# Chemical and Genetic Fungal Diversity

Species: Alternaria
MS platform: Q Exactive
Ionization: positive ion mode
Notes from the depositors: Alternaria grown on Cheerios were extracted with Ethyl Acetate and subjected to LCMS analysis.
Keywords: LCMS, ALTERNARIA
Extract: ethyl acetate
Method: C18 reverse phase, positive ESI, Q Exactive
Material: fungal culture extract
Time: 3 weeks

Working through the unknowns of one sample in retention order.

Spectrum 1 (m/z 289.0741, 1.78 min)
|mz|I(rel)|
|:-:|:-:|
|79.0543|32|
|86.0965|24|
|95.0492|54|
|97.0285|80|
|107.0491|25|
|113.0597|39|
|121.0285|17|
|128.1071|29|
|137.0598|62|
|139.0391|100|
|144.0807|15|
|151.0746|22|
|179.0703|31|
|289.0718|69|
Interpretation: Tentative formulas, best first: C15H14ClN2O2+ (score 0.79, explains 76%). If right, neutral C15H13ClN2O2, [M+H]+. Under C15H14ClN2O2+: peaks explained: 151.0746 C9H11O2+, 144.0807 C10H10N+, 137.0598 C8H9O2+, 121.0285 C7H5O2+, 113.0597 C6H9O2+, 107.0491 C7H7O+, 97.0285 C5H5O2+, 95.0492 C6H7O+, 79.0543 C6H7+. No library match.

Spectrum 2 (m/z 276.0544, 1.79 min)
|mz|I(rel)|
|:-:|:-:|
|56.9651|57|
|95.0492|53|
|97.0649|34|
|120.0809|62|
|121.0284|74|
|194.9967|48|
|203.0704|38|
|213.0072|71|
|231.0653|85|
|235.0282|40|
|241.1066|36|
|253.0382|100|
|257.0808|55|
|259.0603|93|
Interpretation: Likely metal adduct ion. (p = 0.65)

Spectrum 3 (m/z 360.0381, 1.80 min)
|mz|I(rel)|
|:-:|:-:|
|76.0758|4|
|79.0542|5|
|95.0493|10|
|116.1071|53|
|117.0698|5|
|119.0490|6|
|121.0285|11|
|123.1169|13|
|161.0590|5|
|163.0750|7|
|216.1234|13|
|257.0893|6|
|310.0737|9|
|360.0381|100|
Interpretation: By mass alone: 123.1169 C9H15+, 117.0698 C9H9+, 116.1071 C6H14NO+, 95.0493 C6H7O+, 79.0542 C6H7+, 76.0758 C3H10NO+. No formula scored well. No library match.

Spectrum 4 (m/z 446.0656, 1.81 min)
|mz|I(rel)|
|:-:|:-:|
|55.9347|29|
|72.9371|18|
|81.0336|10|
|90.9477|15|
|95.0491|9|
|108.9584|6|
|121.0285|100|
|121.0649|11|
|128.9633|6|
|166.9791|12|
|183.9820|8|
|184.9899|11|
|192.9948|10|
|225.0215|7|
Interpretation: By mass alone: 121.0649 C8H9O+, 95.0491 C6H7O+, 81.0336 C5H5O+. Tentative formulas, best first: C19H16N3O8S+ (score 0.30, explains 73%). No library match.

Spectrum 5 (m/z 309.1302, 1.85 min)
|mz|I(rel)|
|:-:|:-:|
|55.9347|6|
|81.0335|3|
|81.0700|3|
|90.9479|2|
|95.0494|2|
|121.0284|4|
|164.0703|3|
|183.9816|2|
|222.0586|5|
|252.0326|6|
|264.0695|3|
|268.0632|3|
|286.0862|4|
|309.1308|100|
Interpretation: Best ion formula, uncertain: C14H22NaO6+. This scan alone may not settle the call.

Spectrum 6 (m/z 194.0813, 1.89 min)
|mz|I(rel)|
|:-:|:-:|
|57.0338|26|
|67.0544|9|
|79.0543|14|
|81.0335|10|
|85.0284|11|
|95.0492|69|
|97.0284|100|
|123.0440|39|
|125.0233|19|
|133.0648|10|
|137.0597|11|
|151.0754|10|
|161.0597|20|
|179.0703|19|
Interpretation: Best ion formula, uncertain: C10H12NO3+. This scan alone may not settle the call. (p = 0.89).
Peak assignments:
  57.0338 = C3H5O+
  67.0544 = C5H7+
  79.0543 = C6H7+
  81.0335 = C5H5O+
  85.0284 = C4H5O2+
  95.0492 = C6H7O+ (C4H5NO2 lost)
  97.0284 = C5H5O2+ (C5H7NO lost)
  123.0440 = C7H7O2+ (C3H5NO lost)
  125.0233 = C6H5O3+ (C4H7N lost)
  133.0648 = C9H9O+ (CH3NO2 lost)
  137.0597 = C8H9O2+ (C2H3NO lost)
  151.0754 = C9H11O2+ (HNCO lost)

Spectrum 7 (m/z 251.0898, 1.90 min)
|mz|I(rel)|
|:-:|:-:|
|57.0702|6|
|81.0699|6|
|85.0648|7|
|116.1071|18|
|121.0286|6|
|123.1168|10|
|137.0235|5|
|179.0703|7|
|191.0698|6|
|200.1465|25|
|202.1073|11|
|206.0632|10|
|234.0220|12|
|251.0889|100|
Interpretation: Best ion formula, uncertain: C11H16NaO5+. This scan alone may not settle the call.

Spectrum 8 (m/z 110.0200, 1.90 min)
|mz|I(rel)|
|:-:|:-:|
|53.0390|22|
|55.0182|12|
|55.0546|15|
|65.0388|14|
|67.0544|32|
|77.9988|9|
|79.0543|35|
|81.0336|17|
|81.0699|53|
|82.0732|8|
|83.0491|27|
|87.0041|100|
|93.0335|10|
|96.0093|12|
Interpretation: By mass alone: 65.0388 C5H5+, 55.0182 C3H3O+. No formula scored well. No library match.
